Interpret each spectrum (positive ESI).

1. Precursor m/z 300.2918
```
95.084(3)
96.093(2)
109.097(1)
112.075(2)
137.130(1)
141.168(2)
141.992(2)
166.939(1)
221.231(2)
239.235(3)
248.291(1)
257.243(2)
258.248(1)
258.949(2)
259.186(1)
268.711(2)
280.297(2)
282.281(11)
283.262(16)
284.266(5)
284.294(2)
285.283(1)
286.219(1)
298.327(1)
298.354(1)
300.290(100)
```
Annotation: Tentatively Palmitoylethanolamide, CCCCCCCCCCCCCCCC(=O)NCCO or a related isomer (C18H37NO2, [M+H]+). (p = 0.52). Retention time: 10.7 min.
Peaks:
95.084 C7H11+
112.075 C6H10NO+ (C12H28O lost)
137.130 C10H17+ (C8H21NO2 lost)
239.235 C16H31O+ (C2H7NO lost)
282.281 C18H36NO+ (H2O lost)
283.262 C18H35O2+ (NH3 lost)
300.290 precursor
Ranked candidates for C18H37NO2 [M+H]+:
Palmitoylethanolamide, CCCCCCCCCCCCCCCC(=O)NCCO, p=0.16
N-(3-hydroxypropyl)pentadecanamide, CCCCCCCCCCCCCCC(=O)NCCCO, p=0.04
none of these, p=0.80

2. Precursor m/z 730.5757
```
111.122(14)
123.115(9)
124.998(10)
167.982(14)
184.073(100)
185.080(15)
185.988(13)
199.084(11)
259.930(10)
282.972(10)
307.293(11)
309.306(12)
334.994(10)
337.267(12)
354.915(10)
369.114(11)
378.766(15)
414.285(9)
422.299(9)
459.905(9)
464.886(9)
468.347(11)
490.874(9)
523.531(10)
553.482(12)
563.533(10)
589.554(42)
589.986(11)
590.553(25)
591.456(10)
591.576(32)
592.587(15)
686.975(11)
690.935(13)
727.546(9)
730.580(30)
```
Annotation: Tentative composition C41H81NO7P+. (p = 0.64). Retention time: 11.9 min.
Peaks:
123.115 C9H15+
124.998 C2H6O4P+
184.073 C5H15NO4P+
185.080 C9H13O4+
422.299 C21H45NO5P+
468.347 C23H51NO6P+
589.554 C39H73O3+ (C2H8NO4P lost)
590.553 C38H72NO3+ (C3H9O4P lost)
591.576 C39H75O3+ (C2H6NO4P lost)
730.580 precursor

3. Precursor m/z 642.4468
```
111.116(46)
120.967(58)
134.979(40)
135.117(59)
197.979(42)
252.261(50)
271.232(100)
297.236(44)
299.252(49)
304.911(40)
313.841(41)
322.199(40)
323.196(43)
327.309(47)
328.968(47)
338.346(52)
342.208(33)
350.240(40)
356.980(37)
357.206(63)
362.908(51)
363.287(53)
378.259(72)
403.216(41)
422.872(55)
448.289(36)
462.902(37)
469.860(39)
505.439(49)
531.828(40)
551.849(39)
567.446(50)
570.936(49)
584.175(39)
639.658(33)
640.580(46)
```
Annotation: Small ions: 135.117 C10H15+, 111.116 C8H15+. Retention time: 12.0 min.

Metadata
Sample origin: Veillonella sp. 6127
Mass spectrometer: maXis
Material: biofilm extract
Dataset: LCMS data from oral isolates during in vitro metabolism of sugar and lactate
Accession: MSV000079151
